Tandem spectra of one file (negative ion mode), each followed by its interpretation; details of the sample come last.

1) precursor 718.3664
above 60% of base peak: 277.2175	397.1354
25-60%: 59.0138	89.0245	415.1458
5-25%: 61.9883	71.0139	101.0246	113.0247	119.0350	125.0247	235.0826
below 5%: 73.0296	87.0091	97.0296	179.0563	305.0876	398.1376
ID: Candidate ion formulas, none certain: C34H56NO15- 0.83. Assuming C34H56NO15-: assigned ions: 415.1458 C15H27O13-, 397.1354 C15H25O12-, 305.0876 C12H17O9-, 277.2175 C18H29O2-, 235.0826 C9H15O7-, 179.0563 C6H11O6-, 125.0247 C6H5O3-, 119.0350 C4H7O4-, 113.0247 C5H5O3-, 101.0246 C4H5O3-, 97.0296 C5H5O2-, 89.0245 C3H5O3-, 87.0091 C3H3O3-, 73.0296 C3H5O2-, 71.0139 C3H3O2-, 59.0138 C2H3O2-. CE 27.5.

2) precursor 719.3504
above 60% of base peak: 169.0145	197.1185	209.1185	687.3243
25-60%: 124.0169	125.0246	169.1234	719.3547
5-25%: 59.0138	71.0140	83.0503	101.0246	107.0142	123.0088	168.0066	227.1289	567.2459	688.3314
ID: Tentative composition C34H55O16-. CE 27.5.
Peak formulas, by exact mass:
- 59.0138 C2H3O2-
- 71.0140 C3H3O2-
- 83.0503 C5H7O-
- 101.0246 C4H5O3-
- 124.0169 C6H4O3-•
- 125.0246 C6H5O3-
- 168.0066 C7H4O5-•
- 169.0145 C7H5O5-
- 169.1234 C10H17O2-
- 197.1185 C11H17O3-
- 209.1185 C12H17O3-
- 227.1289 C12H19O4-
- 687.3243 C33H51O15- (loss of CH4O)
- 688.3314 C33H52O15-•
- 719.3547 C34H55O16- precursor

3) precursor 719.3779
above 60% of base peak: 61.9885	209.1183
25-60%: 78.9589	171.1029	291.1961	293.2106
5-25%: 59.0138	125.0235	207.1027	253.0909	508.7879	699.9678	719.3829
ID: By mass alone: 171.1029 C9H15O3-, 59.0138 C2H3O2-. CE 27.5.

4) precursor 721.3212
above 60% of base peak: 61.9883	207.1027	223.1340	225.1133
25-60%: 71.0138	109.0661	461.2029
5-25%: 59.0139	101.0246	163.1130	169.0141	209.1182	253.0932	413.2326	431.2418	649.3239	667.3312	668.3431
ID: By mass alone: 163.1130 C11H15O-, 109.0661 C7H9O-, 101.0246 C4H5O3-, 71.0138 C3H3O2-, 59.0139 C2H3O2-. CE 27.5.

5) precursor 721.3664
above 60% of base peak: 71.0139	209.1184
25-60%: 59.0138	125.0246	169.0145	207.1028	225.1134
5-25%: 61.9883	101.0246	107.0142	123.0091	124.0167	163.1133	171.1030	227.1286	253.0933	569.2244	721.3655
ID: Candidate ion formulas, none certain: C34H57O16- 0.80; C35H53N4O12- 0.15. Assuming C34H57O16-: assigned ions: 253.0933 C9H17O8-, 227.1286 C12H19O4-, 225.1134 C12H17O4-, 209.1184 C12H17O3-, 207.1028 C12H15O3-, 171.1030 C9H15O3-, 169.0145 C7H5O5-, 163.1133 C11H15O-, 125.0246 C6H5O3-, 101.0246 C4H5O3-, 71.0139 C3H3O2-, 59.0138 C2H3O2-. CE 27.5.

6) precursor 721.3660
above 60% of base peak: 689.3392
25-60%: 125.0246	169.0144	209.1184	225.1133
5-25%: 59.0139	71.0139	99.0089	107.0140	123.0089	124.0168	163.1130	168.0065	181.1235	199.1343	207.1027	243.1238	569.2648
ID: Ion C34H57O16-, likely [M-H]- of C34H58O16; structure open. CE 27.5.
Peak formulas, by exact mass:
- 59.0139 C2H3O2-
- 71.0139 C3H3O2-
- 99.0089 C4H3O3-
- 124.0168 C6H4O3-•
- 125.0246 C6H5O3-
- 163.1130 C11H15O-
- 169.0144 C7H5O5-
- 181.1235 C11H17O2-
- 199.1343 C11H19O3-
- 207.1027 C12H15O3-
- 209.1184 C12H17O3-
- 225.1133 C12H17O4-
- 243.1238 C12H19O5-
- 689.3392 C33H53O15- (loss of CH4O)

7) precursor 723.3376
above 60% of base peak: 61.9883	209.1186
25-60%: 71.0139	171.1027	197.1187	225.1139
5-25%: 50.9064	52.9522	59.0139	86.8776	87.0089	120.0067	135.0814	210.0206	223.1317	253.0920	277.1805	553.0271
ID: By mass alone: 171.1027 C9H15O3-, 135.0814 C9H11O-, 87.0089 C3H3O3-, 71.0139 C3H3O2-, 59.0139 C2H3O2-. CE 27.5.

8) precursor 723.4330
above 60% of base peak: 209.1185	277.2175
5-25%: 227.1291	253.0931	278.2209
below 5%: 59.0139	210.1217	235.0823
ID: Candidate ion formulas, none certain: C40H59N4O8- 0.10. CE 27.5.

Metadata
Source given for the study: Stachyurus yunnanensis
MS platform: Q Exactive
Study: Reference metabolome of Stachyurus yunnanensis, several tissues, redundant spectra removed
